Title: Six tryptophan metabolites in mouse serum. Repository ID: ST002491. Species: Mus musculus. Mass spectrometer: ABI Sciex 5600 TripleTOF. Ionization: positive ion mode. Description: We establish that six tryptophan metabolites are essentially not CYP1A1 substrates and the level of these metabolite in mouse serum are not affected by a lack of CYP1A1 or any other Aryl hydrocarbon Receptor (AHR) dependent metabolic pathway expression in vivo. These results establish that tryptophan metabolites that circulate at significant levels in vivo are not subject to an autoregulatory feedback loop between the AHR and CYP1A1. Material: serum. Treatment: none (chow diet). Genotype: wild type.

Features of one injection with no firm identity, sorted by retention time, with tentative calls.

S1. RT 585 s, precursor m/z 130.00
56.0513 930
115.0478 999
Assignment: Likely inorganic or metal-containing ion. This scan alone may not settle the call. Confidence 0.78.

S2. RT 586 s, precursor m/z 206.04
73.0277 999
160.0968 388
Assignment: Likely inorganic or metal-containing ion. This scan alone may not settle the call. Confidence 0.78.

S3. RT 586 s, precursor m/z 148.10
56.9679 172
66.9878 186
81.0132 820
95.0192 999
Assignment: Likely inorganic or metal-containing ion. This scan alone may not settle the call. Confidence 0.77.

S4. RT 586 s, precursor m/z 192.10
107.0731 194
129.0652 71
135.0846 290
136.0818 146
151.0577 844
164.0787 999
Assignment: Likely inorganic or metal-containing ion. This scan alone may not settle the call. Confidence 0.78.

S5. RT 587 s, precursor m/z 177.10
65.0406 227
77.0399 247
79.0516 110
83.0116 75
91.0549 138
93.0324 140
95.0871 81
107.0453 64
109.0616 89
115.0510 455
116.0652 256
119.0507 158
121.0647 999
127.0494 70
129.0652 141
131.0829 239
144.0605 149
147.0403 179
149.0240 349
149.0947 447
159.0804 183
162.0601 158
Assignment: Likely inorganic or metal-containing ion. This scan alone may not settle the call. Confidence 0.78.

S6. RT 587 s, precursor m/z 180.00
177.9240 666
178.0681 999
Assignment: Likely inorganic or metal-containing ion. This scan alone may not settle the call. Confidence 0.78.

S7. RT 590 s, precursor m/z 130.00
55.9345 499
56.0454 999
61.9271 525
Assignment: Likely inorganic or metal-containing ion. This scan alone may not settle the call. Confidence 0.78.

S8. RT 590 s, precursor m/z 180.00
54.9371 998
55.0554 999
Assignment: Likely inorganic or metal-containing ion. This scan alone may not settle the call. Confidence 0.78.

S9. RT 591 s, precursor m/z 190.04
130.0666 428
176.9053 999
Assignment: Likely inorganic or metal-containing ion. This scan alone may not settle the call. Confidence 0.78.

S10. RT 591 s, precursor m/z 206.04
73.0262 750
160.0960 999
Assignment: Likely inorganic or metal-containing ion. This scan alone may not settle the call. Confidence 0.78.

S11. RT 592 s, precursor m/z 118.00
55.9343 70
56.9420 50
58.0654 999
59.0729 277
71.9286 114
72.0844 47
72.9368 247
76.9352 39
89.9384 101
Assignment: Likely inorganic or metal-containing ion. This scan alone may not settle the call. Confidence 0.78.

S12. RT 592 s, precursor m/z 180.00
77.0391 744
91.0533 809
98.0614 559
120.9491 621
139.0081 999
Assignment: Likely inorganic or metal-containing ion. This scan alone may not settle the call. Confidence 0.78.

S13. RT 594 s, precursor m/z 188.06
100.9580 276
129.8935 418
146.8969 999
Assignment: Likely inorganic or metal-containing ion. This scan alone may not settle the call. Confidence 0.78.

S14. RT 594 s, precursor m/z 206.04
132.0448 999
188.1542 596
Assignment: Likely inorganic or metal-containing ion. This scan alone may not settle the call. Confidence 0.78.

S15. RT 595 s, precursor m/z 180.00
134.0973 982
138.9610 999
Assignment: Likely inorganic or metal-containing ion. This scan alone may not settle the call. Confidence 0.78.

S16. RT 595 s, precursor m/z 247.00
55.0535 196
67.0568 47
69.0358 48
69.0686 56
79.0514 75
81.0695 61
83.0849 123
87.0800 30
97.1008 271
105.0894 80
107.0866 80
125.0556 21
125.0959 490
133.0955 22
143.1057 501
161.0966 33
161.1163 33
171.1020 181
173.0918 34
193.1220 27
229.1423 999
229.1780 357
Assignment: No confident match or formula.

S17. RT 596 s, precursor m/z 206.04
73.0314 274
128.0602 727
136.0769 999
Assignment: Likely inorganic or metal-containing ion. This scan alone may not settle the call. Confidence 0.78.

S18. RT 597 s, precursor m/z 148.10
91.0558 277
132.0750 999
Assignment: Likely inorganic or metal-containing ion. This scan alone may not settle the call. Confidence 0.78.

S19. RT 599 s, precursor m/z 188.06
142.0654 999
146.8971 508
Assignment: Likely inorganic or metal-containing ion. This scan alone may not settle the call. Confidence 0.78.

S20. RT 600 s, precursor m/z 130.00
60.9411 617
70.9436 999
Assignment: Likely inorganic or metal-containing ion. This scan alone may not settle the call. Confidence 0.78.

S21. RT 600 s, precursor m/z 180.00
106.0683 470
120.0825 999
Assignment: Likely inorganic or metal-containing ion. This scan alone may not settle the call. Confidence 0.78.

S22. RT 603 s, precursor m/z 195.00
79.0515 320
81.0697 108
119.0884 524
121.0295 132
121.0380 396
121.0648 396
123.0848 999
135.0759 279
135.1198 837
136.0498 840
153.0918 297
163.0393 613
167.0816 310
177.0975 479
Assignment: Not annotated.
